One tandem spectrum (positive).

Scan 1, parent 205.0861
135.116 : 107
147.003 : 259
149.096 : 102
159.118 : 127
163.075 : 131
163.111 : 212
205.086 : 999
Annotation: Tentative composition C12H13O3+. This scan alone may not settle the call. Retention 24.6 min.

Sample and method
Organism: Homo sapiens
Acquired on: LTQ Velos ETD
Method: lipidomics LC-MS/MS positive mode
Clinical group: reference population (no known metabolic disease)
Material: cerebrospinal fluid
Title: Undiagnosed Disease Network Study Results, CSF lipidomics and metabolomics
